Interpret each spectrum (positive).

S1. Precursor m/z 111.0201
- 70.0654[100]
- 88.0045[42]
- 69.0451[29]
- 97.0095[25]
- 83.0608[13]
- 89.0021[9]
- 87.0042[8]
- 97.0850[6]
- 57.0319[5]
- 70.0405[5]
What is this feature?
Formula: undetermined. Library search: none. Retention 3.6 min.

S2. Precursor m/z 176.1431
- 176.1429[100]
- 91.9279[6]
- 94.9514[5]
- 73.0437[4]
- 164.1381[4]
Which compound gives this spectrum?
Ion formula probably C12H18N+. Retention 5.6 min.

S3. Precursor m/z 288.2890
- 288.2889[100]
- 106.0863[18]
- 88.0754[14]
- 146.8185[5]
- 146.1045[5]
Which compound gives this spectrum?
Composition C17H38NO2+; not identified further. Retention 4.0 min.
Annotated peaks: m/z 88.0754 C4H10NO+; m/z 106.0863 C4H12NO2+; m/z 288.2889 C17H38NO2+ (precursor)
Ranked candidates for C17H34O2 [M+NH4]+: 0.30 FA 17:0, CCCCCCCCCCCCCCCCC(=O)O; 0.20 Methyl hexadecanoate, CCCCCCCCCCCCCCCC(=O)OC; 0.50 other

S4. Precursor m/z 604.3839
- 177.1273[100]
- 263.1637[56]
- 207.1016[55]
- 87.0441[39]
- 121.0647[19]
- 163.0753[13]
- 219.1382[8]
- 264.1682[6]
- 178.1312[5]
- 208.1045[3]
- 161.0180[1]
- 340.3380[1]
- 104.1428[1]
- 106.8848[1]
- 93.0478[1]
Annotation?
Tentatively Cc1cc(CCC(=O)OCCOCCOCCOC(=O)CCc2cc(C)c(O)c(C(C)(C)C)c2)cc(C(C)(C)C)c1O (C34H50O8, [M+NH4]+). Likely class: Benzene and substituted derivatives. Retention 3.5 min.
Annotated peaks: m/z 87.0441 C4H7O2+; m/z 121.0647 C8H9O+; m/z 163.0753 C10H11O2+; m/z 177.1273 C12H17O+; m/z 207.1016 C12H15O3+; m/z 219.1382 C14H19O2+; m/z 263.1637 C16H23O3+
Ranked candidates for C34H50O8 [M+NH4]+: 0.62 Cc1cc(CCC(=O)OCCOCCOCCOC(=O)CCc2cc(C)c(O)c(C(C)(C)C)c2)cc(C(C)(C)C)c1O; 0.38 other

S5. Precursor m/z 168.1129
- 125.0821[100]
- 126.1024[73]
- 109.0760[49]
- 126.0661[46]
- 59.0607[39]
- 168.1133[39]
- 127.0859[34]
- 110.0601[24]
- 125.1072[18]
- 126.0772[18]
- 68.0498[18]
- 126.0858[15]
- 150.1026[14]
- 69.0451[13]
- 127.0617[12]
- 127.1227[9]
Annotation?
Composition C8H14N3O+; not identified further. Retention 3.3 min.
Annotated peaks: m/z 59.0607 C2H7N2+; m/z 68.0498 C4H6N+; m/z 69.0451 C3H5N2+ (C5H9NO lost); m/z 109.0760 C6H9N2+ (C2H5NO lost); m/z 110.0601 C6H8NO+ (C2H6N2 lost); m/z 125.1072 C7H13N2+ (HNCO lost); m/z 126.0661 C5H8N3O+ (C3H6 lost); m/z 126.1024 C6H12N3+ (C2H2O lost); m/z 127.0859 C6H11N2O+ (C2H3N lost); m/z 150.1026 C8H12N3+ (H2O lost); m/z 168.1133 C8H14N3O+ (precursor)

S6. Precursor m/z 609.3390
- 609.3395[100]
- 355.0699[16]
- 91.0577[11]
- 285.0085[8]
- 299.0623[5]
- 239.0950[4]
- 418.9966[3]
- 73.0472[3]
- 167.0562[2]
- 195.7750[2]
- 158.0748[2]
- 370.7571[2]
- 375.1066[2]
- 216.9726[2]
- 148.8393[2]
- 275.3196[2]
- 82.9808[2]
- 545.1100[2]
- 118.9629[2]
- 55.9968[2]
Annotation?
Reads as siloxane background ion. Retention 4.4 min.

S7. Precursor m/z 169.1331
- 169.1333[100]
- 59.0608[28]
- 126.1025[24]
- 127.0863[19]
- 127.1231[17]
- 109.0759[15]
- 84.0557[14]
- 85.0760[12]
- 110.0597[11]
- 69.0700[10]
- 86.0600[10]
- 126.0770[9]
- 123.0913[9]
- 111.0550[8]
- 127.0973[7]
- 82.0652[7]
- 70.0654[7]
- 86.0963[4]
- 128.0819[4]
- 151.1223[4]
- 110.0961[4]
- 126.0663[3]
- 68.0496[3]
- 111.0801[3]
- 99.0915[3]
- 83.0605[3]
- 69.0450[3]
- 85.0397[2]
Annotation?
Ion C9H17N2O+, likely [M+H]+ of C9H16N2O; structure open. Retention 5.8 min.
Annotated peaks: m/z 59.0608 C2H7N2+; m/z 68.0496 C4H6N+; m/z 69.0450 C3H5N2+; m/z 69.0700 C5H9+; m/z 70.0654 C4H8N+ (C5H9NO lost); m/z 82.0652 C5H8N+ (C4H9NO lost); m/z 83.0605 C4H7N2+ (C5H10O lost); m/z 85.0397 C3H5N2O+ (C6H12 lost); m/z 85.0760 C4H9N2+ (C5H8O lost); m/z 86.0600 C4H8NO+ (C5H9N lost); m/z 86.0963 C5H12N+ (C4H5NO lost); m/z 99.0915 C5H11N2+ (C4H6O lost); m/z 109.0759 C6H9N2+ (C3H8O lost); m/z 110.0597 C6H8NO+ (C3H9N lost); m/z 110.0961 C7H12N+ (C2H5NO lost); m/z 111.0550 C5H7N2O+ (C4H10 lost); m/z 111.0801 C7H11O+ (C2H6N2 lost); m/z 123.0913 C7H11N2+ (C2H6O lost); m/z 127.0863 C6H11N2O+ (C3H6 lost); m/z 127.1231 C7H15N2+ (C2H2O lost); m/z 151.1223 C9H15N2+ (H2O lost); m/z 169.1333 C9H17N2O+ (precursor)

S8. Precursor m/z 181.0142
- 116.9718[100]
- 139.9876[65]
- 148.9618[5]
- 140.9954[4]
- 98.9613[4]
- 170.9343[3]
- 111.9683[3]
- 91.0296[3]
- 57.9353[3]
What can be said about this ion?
Reads as inorganic or metal-containing ion. Retention 5.7 min.

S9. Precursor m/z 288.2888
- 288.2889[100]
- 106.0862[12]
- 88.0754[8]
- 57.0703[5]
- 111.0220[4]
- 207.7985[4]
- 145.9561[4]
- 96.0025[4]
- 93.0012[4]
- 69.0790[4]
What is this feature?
Composition C17H38NO2+; not identified further. Retention 5.0 min.

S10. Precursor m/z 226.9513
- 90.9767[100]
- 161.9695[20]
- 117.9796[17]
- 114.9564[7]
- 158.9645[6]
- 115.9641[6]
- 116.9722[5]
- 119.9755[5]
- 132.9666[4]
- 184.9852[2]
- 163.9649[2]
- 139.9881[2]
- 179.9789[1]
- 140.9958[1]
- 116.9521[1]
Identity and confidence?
Reads as inorganic or metal-containing ion. Retention 3.9 min.

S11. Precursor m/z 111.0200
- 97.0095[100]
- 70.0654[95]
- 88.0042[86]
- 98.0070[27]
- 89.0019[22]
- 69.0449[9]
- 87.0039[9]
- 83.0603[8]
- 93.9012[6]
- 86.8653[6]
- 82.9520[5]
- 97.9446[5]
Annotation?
Formula: undetermined. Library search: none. Retention 4.6 min.

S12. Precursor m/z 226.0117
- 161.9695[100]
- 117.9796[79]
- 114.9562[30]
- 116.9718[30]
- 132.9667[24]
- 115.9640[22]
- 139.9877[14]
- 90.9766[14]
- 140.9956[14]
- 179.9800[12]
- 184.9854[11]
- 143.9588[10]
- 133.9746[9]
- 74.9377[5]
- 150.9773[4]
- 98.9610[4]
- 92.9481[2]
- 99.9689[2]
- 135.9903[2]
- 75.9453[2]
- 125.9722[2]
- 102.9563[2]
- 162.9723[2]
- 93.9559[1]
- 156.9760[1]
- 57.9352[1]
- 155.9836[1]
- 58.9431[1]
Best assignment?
Reads as inorganic or metal-containing ion. Retention 5.9 min.

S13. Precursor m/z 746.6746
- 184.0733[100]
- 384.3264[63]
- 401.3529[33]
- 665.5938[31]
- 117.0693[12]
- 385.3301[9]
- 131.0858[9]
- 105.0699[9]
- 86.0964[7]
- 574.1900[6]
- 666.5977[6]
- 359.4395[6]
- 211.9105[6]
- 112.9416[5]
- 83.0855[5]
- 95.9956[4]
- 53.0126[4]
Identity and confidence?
Formula: undetermined. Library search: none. Retention 3.2 min.

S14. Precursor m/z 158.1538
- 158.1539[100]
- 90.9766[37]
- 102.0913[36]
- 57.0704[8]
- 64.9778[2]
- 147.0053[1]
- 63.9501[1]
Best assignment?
Ion C9H20NO+, likely [M+H]+ of C9H19NO; structure open. Retention 3.9 min.
Annotated peaks: m/z 57.0704 C4H9+; m/z 102.0913 C5H12NO+ (C4H8 lost); m/z 158.1539 C9H20NO+ (precursor)

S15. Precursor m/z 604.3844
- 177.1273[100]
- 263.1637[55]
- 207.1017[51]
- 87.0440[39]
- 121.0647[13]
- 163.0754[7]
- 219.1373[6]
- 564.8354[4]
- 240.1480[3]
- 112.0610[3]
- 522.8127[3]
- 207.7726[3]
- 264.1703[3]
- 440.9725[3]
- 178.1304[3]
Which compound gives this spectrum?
Tentatively Cc1cc(CCC(=O)OCCOCCOCCOC(=O)CCc2cc(C)c(O)c(C(C)(C)C)c2)cc(C(C)(C)C)c1O (C34H50O8, [M+NH4]+). Likely class: Benzene and substituted derivatives. Retention 4.8 min.
Annotated peaks: m/z 87.0440 C4H7O2+; m/z 121.0647 C8H9O+; m/z 163.0754 C10H11O2+; m/z 177.1273 C12H17O+; m/z 207.1017 C12H15O3+; m/z 219.1373 C14H19O2+; m/z 263.1637 C16H23O3+
Ranked candidates for C34H50O8 [M+NH4]+: 0.62 Cc1cc(CCC(=O)OCCOCCOCCOC(=O)CCc2cc(C)c(O)c(C(C)(C)C)c2)cc(C(C)(C)C)c1O; 0.38 other

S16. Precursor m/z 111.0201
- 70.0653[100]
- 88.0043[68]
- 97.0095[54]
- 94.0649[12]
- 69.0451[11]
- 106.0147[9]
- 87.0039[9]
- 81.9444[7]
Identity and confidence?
Formula: undetermined. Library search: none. Retention 3.9 min.

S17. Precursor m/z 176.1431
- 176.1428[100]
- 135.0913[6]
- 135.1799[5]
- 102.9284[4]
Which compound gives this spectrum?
Ion formula probably C12H18N+. Retention 3.5 min.

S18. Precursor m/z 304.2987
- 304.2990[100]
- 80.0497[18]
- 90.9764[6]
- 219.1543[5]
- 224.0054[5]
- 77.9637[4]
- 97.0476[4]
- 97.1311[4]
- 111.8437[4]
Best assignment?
Ion formula probably C21H38N+. Retention 4.2 min.

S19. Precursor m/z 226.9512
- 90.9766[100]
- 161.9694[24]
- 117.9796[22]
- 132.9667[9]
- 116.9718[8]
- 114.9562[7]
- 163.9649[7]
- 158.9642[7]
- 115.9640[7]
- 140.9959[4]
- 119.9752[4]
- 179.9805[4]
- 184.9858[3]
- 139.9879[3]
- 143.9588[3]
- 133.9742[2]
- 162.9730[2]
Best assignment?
Reads as inorganic or metal-containing ion. Retention 3.2 min.

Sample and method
Acquired on: Q Exactive
Sample: run type: blank; method: Luna 1.6 um C18 Polar
Title: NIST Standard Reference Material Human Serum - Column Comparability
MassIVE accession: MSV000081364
